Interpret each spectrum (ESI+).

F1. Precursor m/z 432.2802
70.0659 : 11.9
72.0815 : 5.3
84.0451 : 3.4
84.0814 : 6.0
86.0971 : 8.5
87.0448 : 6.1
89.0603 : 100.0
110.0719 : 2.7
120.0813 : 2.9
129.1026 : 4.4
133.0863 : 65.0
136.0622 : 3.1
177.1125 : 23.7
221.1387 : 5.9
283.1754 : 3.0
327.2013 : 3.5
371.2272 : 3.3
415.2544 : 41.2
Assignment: [M+NH4]+ of C18H38O10, probably Nonaethylene glycol, OCCOCCOCCOCCOCCOCCOCCOCCOCCO. RT 2.2 min.
Structure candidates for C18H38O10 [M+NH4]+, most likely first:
  86% Nonaethylene glycol, OCCOCCOCCOCCOCCOCCOCCOCCOCCO
  14% other

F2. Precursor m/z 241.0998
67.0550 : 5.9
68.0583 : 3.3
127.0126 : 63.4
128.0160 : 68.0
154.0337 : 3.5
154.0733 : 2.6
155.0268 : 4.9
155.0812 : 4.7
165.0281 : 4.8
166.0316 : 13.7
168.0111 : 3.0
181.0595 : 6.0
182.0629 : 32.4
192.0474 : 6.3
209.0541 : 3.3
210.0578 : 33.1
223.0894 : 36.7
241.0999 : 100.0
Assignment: Reads as iron adduct ion (FeC10H21N2O+). RT 2.3 min.

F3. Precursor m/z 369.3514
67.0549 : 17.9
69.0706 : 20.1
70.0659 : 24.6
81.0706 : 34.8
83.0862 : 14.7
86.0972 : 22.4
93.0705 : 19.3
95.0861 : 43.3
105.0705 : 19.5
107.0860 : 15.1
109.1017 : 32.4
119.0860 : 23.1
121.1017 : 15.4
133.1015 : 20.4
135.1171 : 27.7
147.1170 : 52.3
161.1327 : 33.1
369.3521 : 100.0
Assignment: By mass alone: 161.1327 C12H17+, 147.1170 C11H15+, 135.1171 C10H15+, 119.0860 C9H11+, 109.1017 C8H13+, 95.0861 C7H11+, 81.0706 C6H9+, 70.0659 C4H8N+. Possible markers: 70.0659 (proline immonium). RT 2.3 min.

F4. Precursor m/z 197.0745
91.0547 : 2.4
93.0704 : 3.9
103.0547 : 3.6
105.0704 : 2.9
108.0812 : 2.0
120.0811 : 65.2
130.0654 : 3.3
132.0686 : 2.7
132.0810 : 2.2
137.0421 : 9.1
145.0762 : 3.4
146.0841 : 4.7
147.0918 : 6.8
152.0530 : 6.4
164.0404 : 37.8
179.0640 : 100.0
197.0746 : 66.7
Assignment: Mass differences fit H2O to 179.0640. By mass alone: 147.0918 C9H11N2+, 120.0811 C8H10N+. Possible markers: 120.0811 (phenylalanine immonium). Tentative formulas, best first: C9H13N2OS+ (96% of fragment height). The first would be C9H12N2OS as [M+H]+. RT 2.3 min.

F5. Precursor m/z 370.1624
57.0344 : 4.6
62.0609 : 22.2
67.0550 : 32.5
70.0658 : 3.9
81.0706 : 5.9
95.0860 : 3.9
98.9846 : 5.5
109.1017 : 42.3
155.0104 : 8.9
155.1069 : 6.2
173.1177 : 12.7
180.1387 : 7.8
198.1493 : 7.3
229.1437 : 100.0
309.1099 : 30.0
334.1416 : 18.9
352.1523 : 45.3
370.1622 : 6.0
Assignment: Mass differences fit C2H8NO4P to 229.1437. Tentatively the lipid LPE 9:1;O (C14H28NO8P, [M+H]+). RT 2.3 min.

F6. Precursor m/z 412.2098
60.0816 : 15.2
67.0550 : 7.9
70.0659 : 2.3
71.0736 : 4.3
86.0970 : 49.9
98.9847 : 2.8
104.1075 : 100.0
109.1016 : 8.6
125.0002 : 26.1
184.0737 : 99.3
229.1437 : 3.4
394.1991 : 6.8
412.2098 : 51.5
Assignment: Tentatively the lipid LPC 9:1;O (C17H34NO8P, [M+H]+). RT 2.3 min.

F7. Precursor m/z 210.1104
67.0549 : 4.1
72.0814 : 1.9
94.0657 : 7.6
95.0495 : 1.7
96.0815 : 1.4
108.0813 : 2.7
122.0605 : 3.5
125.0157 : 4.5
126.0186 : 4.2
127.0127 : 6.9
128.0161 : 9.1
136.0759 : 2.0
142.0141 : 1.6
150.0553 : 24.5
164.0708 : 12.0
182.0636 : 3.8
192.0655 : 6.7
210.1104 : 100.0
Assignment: Mass differences fit C2H6O to 164.0708. The ion is C9H17NNaO3+. Another ion of the same compound would help confirm this. RT 2.3 min.

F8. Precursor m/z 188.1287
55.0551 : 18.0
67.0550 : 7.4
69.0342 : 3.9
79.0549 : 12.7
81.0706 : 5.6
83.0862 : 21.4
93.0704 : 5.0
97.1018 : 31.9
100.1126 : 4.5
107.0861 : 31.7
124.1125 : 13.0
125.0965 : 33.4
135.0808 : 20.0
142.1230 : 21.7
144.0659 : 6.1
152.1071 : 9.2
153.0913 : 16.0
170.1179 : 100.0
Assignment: Mass differences fit CH2O2 + H2O to 124.1125. [M+H]+ of C9H17NO3; best candidate, uncertain: 9-amino-9-oxononanoic acid, NC(=O)CCCCCCCC(=O)O. Class: Fatty Acyls. RT 2.3 min.
Structure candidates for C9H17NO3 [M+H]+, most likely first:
  52% 9-amino-9-oxononanoic acid, NC(=O)CCCCCCCC(=O)O
  7% 8-amino-7-oxononanoic acid, CC(N)C(=O)CCCCCC(=O)O
  5% 8-amino-2-methyl-8-oxooctanoic acid, CC(CCCCCC(N)=O)C(=O)O
  36% other

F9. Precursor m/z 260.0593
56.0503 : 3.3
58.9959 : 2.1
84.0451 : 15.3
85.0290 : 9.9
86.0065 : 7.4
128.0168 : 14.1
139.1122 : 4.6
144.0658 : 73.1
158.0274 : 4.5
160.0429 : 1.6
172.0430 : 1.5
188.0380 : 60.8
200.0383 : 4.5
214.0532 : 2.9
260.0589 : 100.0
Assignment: By mass alone: 144.0658 C6H10NO3+, 85.0290 C4H5O2+, 84.0451 C4H6NO+. Possible markers: 84.0451 (glutamate or glutamine fragment). Tentative formulas, best first: C10H14NO5S+ (90% of fragment height). The first would be C10H13NO5S as [M+H]+. RT 2.3 min.

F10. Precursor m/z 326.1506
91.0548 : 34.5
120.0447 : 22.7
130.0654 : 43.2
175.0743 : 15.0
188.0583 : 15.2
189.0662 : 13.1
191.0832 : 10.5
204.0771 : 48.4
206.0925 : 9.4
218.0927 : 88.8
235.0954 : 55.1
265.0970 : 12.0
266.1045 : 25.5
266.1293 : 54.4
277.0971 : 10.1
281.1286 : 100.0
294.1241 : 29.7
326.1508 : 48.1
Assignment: Best ion formula, uncertain: C18H20N3O3+. This scan alone may not settle the call. RT 2.3 min.

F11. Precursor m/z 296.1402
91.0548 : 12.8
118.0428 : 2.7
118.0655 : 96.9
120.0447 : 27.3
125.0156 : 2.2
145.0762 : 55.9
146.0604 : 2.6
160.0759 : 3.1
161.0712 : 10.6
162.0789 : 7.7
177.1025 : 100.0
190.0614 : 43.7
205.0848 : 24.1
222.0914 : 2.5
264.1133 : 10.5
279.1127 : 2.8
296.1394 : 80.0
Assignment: By mass alone: 145.0762 C9H9N2+, 118.0655 C8H8N+, 91.0548 C7H7+. Tentative formulas, best first: C17H18N3O2+ (93% of fragment height). The first would be C17H17N3O2 as [M+H]+. RT 2.3 min.

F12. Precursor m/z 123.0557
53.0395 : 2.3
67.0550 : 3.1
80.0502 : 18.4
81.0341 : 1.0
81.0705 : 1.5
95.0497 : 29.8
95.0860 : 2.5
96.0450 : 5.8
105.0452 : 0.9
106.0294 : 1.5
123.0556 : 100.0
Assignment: Mass differences fit HCN to 96.0450, HNCO to 80.0502. The ion is C6H7N2O+. RT 2.3 min.

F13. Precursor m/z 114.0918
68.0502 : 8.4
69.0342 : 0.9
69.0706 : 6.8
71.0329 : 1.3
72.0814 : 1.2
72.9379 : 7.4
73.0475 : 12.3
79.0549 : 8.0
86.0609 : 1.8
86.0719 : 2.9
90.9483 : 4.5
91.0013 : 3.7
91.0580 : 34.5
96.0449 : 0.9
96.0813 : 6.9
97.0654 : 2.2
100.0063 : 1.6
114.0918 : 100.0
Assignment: Mass differences fit H2O to 96.0813, H2O + NH3 to 79.0549, CH3NO to 69.0706, C2H6O to 68.0502. Likely formula C6H11NO ([M+H]+, ion C6H12NO+). RT 2.3 min.

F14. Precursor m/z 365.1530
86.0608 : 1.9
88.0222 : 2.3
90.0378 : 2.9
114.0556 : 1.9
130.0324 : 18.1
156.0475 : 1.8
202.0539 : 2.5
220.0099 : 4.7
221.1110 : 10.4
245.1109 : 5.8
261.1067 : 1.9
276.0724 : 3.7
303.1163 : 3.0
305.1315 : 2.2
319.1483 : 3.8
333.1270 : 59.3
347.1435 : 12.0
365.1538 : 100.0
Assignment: Mass differences fit H2O to 347.1435. Tentative formulas, best first: C18H25N2O4S+ (89% of fragment height). The first would be C18H24N2O4S as [M+H]+. RT 2.3 min.

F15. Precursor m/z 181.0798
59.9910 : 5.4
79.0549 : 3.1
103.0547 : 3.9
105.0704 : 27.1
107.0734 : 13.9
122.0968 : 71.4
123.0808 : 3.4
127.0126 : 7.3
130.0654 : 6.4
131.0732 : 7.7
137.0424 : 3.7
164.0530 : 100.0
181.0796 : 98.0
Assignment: Likely formula C9H12N2S ([M+H]+, ion C9H13N2S+). RT 2.4 min.
Structure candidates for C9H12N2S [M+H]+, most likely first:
  45% (2,6-dimethylphenyl)thiourea, Cc1cccc(C)c1NC(N)=S
  55% other

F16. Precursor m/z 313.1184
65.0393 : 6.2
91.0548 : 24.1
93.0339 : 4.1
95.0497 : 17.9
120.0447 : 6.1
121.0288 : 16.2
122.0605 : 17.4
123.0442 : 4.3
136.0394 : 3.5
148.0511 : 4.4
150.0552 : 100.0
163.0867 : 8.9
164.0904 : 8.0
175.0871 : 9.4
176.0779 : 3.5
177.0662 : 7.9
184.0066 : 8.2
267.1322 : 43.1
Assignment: By mass alone: 122.0605 C7H8NO+, 95.0497 C6H7O+, 91.0548 C7H7+, 65.0393 C5H5+. Possible markers: 91.0548 (benzyl or tropylium). RT 2.4 min.

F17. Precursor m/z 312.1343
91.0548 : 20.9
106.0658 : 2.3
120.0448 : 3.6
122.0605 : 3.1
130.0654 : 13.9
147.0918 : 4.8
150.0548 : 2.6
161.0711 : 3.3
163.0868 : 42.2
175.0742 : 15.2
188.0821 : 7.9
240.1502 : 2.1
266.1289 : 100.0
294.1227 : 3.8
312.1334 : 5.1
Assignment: Likely formula C17H17N3O3 ([M+H]+, ion C17H18N3O3+). This scan alone may not settle the call. RT 2.4 min.
Structure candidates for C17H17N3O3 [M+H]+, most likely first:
  8% CC(=NNC(=O)C(=O)NCc1ccccc1)c1ccccc1O (in silico)
  3% N-benzyl-N'-[(E)-1-(4-hydroxyphenyl)ethylideneamino]oxamide, CC(=NNC(=O)C(=O)NCc1ccccc1)c1ccc(O)cc1
  89% other

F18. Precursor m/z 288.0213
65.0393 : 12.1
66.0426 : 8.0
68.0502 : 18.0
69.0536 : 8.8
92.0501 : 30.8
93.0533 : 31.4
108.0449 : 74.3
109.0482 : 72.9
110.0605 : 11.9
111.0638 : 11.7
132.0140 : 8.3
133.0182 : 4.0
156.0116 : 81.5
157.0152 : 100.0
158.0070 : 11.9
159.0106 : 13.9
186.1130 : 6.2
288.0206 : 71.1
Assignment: Best ion formula, uncertain: C10H11ClN3O3S+. This scan alone may not settle the call. RT 2.4 min.

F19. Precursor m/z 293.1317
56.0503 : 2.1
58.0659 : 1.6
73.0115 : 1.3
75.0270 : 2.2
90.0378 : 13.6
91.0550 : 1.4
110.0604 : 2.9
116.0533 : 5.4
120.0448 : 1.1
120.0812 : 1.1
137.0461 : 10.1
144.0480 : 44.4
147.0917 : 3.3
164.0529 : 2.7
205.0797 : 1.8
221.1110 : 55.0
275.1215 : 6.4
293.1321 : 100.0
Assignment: Best ion formula, uncertain: C15H21N2O2S+. RT 2.4 min.

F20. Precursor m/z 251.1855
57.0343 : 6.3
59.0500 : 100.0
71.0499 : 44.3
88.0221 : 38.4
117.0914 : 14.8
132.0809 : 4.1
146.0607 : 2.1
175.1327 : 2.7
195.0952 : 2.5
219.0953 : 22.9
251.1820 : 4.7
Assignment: Likely formula C12H26O5 ([M+H]+, ion C12H27O5+). Class: Organooxygen compounds. RT 2.4 min.
Structure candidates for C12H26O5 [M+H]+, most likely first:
  32% Tetrapropylene glycol, CC(O)COC(C)COC(C)COC(C)CO
  6% CC(O)COC(C)COCC(C)OCC(C)O
  5% CC(O)COCC(C)OC(C)COCC(C)O
  4% 3-[3-[3-(3-hydroxypropoxy)propoxy]propoxy]propan-1-ol, OCCCOCCCOCCCOCCCO
  3% 1-[2-[2-(2-hydroxypropoxy)propoxy]propoxy]propan-2-ol, CC(O)COCC(C)OCC(C)OCC(C)O
  50% other

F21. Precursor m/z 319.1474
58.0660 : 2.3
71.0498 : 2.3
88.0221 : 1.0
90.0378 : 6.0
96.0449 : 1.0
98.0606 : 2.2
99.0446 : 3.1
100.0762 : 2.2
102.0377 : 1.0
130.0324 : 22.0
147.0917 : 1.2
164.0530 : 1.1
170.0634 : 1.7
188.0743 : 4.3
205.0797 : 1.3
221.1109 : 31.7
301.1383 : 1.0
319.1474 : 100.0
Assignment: By mass alone: 100.0762 C5H10NO+, 99.0446 C5H7O2+, 98.0606 C5H8NO+, 71.0498 C4H7O+, 58.0660 C3H8N+. Tentative formulas, best first: C17H23N2O2S+ (96% of fragment height). The first would be C17H22N2O2S as [M+H]+. RT 2.4 min.

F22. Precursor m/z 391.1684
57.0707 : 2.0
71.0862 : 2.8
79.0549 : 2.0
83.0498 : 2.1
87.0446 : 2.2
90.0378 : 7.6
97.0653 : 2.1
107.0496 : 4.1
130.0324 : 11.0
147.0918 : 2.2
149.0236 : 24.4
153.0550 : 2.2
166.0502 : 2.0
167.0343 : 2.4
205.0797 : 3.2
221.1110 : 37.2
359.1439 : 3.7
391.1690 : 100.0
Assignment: By mass alone: 147.0918 C9H11N2+, 107.0496 C7H7O+, 97.0653 C6H9O+, 87.0446 C4H7O2+, 83.0498 C5H7O+, 79.0549 C6H7+, 71.0862 C5H11+, 57.0707 C4H9+. Tentative formulas, best first: C20H27N2O4S+ (100% of fragment height). The first would be C20H26N2O4S as [M+H]+. RT 2.4 min.

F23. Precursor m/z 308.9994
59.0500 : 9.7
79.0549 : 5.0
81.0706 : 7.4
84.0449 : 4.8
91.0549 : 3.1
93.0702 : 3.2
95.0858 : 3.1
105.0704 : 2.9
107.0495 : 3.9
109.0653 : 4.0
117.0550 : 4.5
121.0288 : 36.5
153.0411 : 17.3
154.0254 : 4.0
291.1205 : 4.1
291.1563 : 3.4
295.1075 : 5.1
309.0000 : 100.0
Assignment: By mass alone: 117.0550 C5H9O3+, 95.0858 C7H11+, 93.0702 C7H9+, 91.0549 C7H7+, 84.0449 C4H6NO+, 81.0706 C6H9+, 79.0549 C6H7+, 59.0500 C3H7O+. RT 2.4 min.

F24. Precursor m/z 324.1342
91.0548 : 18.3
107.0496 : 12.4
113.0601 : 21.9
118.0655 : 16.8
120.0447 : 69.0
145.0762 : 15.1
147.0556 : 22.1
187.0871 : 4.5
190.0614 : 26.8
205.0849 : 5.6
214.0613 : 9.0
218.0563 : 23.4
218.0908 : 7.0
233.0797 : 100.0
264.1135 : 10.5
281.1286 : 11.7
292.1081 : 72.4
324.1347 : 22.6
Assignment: The ion is C18H18N3O3+. This scan alone may not settle the call. RT 2.4 min.

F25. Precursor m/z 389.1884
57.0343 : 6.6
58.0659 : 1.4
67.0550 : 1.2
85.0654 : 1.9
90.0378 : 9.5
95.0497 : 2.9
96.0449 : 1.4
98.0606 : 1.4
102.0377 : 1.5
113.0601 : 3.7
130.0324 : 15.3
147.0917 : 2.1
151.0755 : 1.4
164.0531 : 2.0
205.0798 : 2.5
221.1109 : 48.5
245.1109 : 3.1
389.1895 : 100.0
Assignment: Likely formula C21H28N2O3S ([M+H]+, ion C21H29N2O3S+). RT 2.5 min.

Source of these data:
Organism or sample type: Mus musculus
MS platform: Q Exactive Plus
Study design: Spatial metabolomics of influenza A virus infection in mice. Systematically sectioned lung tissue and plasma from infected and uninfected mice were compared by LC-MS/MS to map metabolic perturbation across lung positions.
Health: influenza
Extract: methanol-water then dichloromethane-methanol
Latitude and longitude as deposited: 35.19 N, 97.44 W
Method: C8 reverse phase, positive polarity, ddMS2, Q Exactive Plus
Material: lung tissue
Treatment: influenza A virus infection
Data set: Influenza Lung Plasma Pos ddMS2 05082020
